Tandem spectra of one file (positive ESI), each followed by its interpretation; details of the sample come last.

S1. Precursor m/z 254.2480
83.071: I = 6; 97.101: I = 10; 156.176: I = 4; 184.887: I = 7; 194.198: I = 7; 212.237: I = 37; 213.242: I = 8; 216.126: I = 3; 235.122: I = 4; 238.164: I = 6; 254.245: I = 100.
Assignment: Likely formula C16H31NO ([M+H]+, ion C16H32NO+). Estimated probability 0.71. Elutes at 14.6 min.
Assigned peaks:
- m/z 254.245 C16H32NO+ (precursor)
- m/z 212.237 C14H30N+ (loss of C2H2O)
- m/z 97.101 C7H13+ (loss of C9H19NO)
Ranked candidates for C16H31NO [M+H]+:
- 0.27 N-[(Z)-tetradec-7-enyl]acetamide, CCCCCCC=CCCCCCCNC(C)=O
- 0.73 something else

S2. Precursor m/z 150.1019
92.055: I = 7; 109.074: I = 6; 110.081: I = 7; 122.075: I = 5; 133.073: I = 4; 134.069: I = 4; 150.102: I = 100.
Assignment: Ion formula C8H12N3+; adduct and structure open. This scan alone may not settle the call. Elutes at 14.6 min.

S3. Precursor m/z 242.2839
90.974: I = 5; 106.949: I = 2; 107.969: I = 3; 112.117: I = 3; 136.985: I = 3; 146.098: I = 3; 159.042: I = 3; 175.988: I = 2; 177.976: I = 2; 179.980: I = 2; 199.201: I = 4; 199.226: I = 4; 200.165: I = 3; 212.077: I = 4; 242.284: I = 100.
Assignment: Tentative composition C16H36N+. Elutes at 14.6 min.

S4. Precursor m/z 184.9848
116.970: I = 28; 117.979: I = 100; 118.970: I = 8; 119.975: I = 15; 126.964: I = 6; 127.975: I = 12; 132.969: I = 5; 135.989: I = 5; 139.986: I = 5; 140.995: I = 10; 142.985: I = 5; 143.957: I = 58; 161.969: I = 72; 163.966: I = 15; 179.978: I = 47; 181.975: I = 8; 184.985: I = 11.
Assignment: Reads as inorganic or metal-containing ion. Estimated probability 0.80. Elutes at 14.6 min.

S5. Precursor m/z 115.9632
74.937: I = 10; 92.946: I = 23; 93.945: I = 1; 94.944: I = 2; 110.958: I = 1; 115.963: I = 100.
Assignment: Reads as inorganic or metal-containing ion. Estimated probability 0.80. Elutes at 14.6 min.

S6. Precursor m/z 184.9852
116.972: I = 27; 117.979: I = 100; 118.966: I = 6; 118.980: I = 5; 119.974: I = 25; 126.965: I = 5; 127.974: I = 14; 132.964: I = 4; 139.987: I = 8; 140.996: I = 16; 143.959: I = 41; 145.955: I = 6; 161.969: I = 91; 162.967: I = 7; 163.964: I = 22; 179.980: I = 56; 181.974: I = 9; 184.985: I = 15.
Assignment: Reads as inorganic or metal-containing ion. Estimated probability 0.80. Elutes at 14.7 min.

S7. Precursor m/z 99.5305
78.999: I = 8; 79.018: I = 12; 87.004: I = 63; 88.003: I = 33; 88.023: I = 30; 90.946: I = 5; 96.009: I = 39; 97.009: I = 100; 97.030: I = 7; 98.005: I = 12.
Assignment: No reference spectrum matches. Formula: undetermined. Elutes at 14.7 min.

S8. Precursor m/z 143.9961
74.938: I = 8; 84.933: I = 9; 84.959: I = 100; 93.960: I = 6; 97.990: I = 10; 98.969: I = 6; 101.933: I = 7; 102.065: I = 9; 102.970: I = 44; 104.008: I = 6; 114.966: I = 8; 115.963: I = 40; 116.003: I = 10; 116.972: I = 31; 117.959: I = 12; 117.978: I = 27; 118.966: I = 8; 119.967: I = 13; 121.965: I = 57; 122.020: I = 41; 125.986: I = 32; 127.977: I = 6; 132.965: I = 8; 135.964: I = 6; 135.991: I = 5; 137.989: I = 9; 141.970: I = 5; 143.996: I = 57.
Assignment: Reads as inorganic or metal-containing ion. This scan alone may not settle the call. Estimated probability 0.78. Elutes at 14.7 min.

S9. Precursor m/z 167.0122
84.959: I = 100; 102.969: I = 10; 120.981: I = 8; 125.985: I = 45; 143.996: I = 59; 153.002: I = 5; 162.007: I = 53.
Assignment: Reads as inorganic or metal-containing ion. Estimated probability 0.80. Elutes at 14.7 min.

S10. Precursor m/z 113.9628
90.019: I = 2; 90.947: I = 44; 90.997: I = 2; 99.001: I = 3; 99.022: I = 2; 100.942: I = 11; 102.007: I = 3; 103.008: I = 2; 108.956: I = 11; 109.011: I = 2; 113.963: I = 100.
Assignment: Reads as inorganic or metal-containing ion. This scan alone may not settle the call. Estimated probability 0.78. Elutes at 14.7 min.

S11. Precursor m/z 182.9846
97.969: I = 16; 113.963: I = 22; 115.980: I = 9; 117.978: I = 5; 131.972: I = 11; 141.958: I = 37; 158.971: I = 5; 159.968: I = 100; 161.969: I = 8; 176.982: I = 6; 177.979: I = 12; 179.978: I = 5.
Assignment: Reads as inorganic or metal-containing ion. Estimated probability 0.80. Elutes at 14.7 min.

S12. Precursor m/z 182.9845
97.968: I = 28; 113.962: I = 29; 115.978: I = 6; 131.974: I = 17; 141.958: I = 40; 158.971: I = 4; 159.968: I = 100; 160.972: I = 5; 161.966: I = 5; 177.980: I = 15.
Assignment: Reads as inorganic or metal-containing ion. Estimated probability 0.80. Elutes at 14.7 min.

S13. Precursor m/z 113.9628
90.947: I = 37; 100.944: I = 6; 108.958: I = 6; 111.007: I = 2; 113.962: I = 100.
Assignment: Reads as iron adduct ion (FeC2H4NO+). This scan alone may not settle the call. Estimated probability 0.94. Elutes at 14.7 min.

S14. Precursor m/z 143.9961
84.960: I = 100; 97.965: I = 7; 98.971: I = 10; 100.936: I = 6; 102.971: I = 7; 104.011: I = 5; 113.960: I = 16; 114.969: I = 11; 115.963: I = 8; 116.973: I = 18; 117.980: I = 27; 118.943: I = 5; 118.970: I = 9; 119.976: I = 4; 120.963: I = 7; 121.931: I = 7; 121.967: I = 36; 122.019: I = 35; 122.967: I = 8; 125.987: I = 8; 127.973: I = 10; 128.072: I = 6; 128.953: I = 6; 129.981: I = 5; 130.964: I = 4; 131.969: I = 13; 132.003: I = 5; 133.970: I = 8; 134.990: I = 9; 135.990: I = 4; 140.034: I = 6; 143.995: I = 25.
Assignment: Reads as inorganic or metal-containing ion. Estimated probability 0.80. Elutes at 14.7 min.

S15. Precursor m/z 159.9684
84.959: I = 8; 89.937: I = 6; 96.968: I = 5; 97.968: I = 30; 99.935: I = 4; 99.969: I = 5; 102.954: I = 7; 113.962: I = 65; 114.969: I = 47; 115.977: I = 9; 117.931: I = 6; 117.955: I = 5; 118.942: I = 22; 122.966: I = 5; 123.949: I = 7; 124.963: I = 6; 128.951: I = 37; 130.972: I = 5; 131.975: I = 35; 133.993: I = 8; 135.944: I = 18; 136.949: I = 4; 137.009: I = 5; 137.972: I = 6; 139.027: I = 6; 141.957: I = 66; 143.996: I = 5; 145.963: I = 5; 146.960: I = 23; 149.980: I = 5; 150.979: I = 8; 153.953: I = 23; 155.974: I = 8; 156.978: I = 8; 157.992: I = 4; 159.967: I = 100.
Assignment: Reads as inorganic or metal-containing ion. Estimated probability 0.80. Elutes at 14.7 min.

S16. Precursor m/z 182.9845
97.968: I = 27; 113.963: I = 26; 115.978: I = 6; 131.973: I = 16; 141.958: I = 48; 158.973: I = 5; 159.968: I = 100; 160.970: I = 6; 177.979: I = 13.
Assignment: Reads as inorganic or metal-containing ion. Estimated probability 0.80. Elutes at 14.8 min.

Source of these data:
Organism: Citrus sinensis
MS platform: maXis 4G
Preparation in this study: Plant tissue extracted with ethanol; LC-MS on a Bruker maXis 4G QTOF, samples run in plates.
Strain: Hamlin
Material: Roots
Title: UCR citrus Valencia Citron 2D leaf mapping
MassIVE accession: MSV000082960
